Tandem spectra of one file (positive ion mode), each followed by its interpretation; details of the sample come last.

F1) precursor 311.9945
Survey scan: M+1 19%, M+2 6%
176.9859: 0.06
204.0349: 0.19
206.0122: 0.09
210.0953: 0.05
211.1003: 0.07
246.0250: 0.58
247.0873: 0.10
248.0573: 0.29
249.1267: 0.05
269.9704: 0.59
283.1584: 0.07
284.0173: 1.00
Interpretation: Reads as inorganic or metal-containing ion. This scan alone may not settle the call. tR 3393 s. Collision energy 35.

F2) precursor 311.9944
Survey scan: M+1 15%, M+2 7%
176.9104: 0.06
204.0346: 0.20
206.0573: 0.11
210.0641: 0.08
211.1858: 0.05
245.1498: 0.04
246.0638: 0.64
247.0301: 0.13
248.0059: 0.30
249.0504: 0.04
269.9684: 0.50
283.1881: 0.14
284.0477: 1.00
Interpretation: Reads as inorganic or metal-containing ion. This scan alone may not settle the call. tR 3409 s. Collision energy 35.

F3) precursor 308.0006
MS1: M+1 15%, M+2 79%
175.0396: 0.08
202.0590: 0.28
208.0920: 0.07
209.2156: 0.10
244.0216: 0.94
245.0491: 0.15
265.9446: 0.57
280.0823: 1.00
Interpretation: Reads as inorganic or metal-containing ion. This scan alone may not settle the call. tR 3403 s. Collision energy 35.

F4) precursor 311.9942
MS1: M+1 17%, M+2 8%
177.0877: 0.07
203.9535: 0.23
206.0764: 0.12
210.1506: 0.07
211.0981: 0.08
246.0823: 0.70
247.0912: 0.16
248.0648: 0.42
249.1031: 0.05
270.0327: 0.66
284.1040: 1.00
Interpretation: Reads as inorganic or metal-containing ion. This scan alone may not settle the call. tR 3401 s. Collision energy 35.

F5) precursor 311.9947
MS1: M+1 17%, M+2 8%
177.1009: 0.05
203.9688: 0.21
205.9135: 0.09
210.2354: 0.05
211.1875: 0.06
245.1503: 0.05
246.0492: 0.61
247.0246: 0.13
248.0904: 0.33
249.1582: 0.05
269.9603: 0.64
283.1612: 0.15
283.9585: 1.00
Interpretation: Reads as inorganic or metal-containing ion. This scan alone may not settle the call. tR 3402 s. Collision energy 35.

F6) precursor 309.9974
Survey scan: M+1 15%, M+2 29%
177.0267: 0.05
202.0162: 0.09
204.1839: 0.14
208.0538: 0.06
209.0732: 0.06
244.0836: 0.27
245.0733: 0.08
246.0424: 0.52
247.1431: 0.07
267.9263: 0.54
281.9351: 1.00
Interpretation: Reads as inorganic or metal-containing ion. This scan alone may not settle the call. tR 3392 s. Collision energy 35.

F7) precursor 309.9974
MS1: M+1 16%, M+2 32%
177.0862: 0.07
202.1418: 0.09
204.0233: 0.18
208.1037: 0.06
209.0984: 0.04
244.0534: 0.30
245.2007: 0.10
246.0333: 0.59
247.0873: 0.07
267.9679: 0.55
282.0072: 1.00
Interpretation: Reads as inorganic or metal-containing ion. This scan alone may not settle the call. tR 3394 s. Collision energy 35.

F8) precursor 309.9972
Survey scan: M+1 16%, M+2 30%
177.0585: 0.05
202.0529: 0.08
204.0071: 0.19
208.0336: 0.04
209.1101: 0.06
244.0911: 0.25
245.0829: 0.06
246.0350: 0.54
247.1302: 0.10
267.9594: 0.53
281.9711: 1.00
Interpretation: Reads as inorganic or metal-containing ion. This scan alone may not settle the call. tR 3400 s. Collision energy 35.

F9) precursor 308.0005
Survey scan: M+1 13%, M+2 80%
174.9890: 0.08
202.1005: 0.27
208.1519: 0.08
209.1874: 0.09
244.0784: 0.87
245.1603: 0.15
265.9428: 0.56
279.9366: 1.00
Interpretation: Reads as inorganic or metal-containing ion. This scan alone may not settle the call. tR 3395 s. Collision energy 35.

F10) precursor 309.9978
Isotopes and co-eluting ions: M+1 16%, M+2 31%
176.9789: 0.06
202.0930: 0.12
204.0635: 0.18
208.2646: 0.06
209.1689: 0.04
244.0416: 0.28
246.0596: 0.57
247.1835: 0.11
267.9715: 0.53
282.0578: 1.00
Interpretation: Reads as inorganic or metal-containing ion. This scan alone may not settle the call. tR 3405 s. Collision energy 35.

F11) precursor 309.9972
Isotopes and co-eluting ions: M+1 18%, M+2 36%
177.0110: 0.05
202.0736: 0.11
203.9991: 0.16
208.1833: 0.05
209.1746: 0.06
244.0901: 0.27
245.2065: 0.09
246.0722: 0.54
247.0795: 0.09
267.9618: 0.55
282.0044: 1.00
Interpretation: Reads as inorganic or metal-containing ion. This scan alone may not settle the call. tR 3408 s. Collision energy 35.

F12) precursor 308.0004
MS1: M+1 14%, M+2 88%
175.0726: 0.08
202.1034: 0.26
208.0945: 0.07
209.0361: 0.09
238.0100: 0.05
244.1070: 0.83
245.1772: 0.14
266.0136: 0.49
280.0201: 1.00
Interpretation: Reads as inorganic or metal-containing ion. This scan alone may not settle the call. tR 3406 s. Collision energy 35.

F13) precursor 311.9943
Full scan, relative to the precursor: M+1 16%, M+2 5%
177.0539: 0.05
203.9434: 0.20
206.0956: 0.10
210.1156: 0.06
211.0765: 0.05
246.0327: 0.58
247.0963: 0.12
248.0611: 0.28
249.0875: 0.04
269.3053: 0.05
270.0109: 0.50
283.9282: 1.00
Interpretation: Reads as inorganic or metal-containing ion. This scan alone may not settle the call. tR 3407 s. Collision energy 35.

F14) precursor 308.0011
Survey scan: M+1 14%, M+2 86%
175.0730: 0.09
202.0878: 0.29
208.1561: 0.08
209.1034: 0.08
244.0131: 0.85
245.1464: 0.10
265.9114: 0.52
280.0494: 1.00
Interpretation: Reads as inorganic or metal-containing ion. This scan alone may not settle the call. tR 3405 s. Collision energy 35.

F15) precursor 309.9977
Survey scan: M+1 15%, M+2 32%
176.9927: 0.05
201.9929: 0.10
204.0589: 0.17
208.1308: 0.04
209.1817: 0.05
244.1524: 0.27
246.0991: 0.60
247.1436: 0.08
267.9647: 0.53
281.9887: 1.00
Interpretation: Reads as inorganic or metal-containing ion. This scan alone may not settle the call. tR 3399 s. Collision energy 35.

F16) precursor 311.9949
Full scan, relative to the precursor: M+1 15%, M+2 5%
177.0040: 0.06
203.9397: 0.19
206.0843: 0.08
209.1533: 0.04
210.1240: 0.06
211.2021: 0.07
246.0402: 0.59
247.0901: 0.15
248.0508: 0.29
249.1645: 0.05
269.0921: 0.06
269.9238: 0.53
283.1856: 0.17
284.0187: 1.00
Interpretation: Reads as inorganic or metal-containing ion. This scan alone may not settle the call. tR 3399 s. Collision energy 35.

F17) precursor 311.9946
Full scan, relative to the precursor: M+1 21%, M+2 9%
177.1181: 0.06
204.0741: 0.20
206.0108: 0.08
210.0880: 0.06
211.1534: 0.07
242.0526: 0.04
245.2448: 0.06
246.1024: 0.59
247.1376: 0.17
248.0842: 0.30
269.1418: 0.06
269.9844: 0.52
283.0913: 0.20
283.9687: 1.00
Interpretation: Reads as inorganic or metal-containing ion. This scan alone may not settle the call. tR 3394 s. Collision energy 35.

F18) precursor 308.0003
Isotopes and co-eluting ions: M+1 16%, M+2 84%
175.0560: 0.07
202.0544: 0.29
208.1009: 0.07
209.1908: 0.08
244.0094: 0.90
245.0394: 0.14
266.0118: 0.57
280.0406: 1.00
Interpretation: Reads as inorganic or metal-containing ion. This scan alone may not settle the call. tR 3397 s. Collision energy 35.

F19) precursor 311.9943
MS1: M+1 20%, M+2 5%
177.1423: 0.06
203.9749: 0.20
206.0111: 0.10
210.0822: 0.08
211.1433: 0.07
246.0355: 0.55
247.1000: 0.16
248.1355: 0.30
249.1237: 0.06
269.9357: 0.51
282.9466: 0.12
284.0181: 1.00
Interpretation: Reads as inorganic or metal-containing ion. This scan alone may not settle the call. tR 3398 s. Collision energy 35.

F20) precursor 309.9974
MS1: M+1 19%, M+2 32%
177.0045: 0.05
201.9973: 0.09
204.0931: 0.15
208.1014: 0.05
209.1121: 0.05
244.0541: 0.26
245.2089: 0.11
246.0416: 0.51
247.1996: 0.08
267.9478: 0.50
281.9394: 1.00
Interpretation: Reads as inorganic or metal-containing ion. This scan alone may not settle the call. tR 3403 s. Collision energy 35.

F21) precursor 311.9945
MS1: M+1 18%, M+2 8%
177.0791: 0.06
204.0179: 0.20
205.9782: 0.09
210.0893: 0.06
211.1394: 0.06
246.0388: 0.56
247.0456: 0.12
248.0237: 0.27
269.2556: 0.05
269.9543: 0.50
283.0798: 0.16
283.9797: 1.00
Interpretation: Reads as inorganic or metal-containing ion. This scan alone may not settle the call. tR 3404 s. Collision energy 35.

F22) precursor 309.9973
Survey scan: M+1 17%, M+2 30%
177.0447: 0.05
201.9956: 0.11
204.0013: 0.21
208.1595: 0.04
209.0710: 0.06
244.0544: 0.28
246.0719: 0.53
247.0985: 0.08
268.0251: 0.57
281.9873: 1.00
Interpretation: Reads as inorganic or metal-containing ion. This scan alone may not settle the call. tR 3406 s. Collision energy 35.

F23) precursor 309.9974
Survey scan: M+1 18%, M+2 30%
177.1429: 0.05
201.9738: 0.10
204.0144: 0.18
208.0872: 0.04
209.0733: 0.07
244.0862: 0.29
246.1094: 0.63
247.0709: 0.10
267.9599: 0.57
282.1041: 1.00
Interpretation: Reads as inorganic or metal-containing ion. This scan alone may not settle the call. tR 3395 s. Collision energy 35.

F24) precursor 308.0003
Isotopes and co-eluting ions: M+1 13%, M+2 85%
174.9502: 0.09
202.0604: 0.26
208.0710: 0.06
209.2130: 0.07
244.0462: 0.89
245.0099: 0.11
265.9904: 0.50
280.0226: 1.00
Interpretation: Reads as inorganic or metal-containing ion. This scan alone may not settle the call. tR 3408 s. Collision energy 35.

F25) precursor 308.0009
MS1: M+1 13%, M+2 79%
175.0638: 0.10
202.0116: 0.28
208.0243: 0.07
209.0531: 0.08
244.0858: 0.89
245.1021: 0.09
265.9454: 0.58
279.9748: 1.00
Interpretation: Reads as inorganic or metal-containing ion. This scan alone may not settle the call. tR 3398 s. Collision energy 35.

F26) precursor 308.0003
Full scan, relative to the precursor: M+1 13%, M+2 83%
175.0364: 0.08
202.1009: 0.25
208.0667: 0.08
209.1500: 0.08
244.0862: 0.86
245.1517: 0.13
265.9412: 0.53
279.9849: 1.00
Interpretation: Reads as inorganic or metal-containing ion. This scan alone may not settle the call. tR 3400 s. Collision energy 35.

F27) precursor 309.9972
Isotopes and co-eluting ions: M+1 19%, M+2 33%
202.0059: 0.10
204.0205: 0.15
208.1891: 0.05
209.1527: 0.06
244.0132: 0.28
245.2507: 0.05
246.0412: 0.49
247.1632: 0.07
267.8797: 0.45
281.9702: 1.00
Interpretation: Reads as inorganic or metal-containing ion. This scan alone may not settle the call. tR 3397 s. Collision energy 35.

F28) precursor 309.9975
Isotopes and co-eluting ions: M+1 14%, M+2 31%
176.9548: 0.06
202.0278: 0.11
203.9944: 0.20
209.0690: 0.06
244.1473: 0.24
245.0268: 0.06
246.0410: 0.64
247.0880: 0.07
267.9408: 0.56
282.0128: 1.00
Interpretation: Reads as inorganic or metal-containing ion. This scan alone may not settle the call. tR 3402 s. Collision energy 35.

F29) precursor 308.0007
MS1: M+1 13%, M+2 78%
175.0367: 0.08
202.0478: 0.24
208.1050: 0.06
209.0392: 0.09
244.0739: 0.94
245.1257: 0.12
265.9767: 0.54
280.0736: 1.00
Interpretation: Reads as inorganic or metal-containing ion. This scan alone may not settle the call. tR 3401 s. Collision energy 35.

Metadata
Study organism: Brassica oleracea var. capitata
Acquired on: LTQ-FT (Thermo Fisher Scientific)
Sample: cultivar: YR Tenkuu; tissue: leaf; organism: Brassica oleracea var. capitata
Study: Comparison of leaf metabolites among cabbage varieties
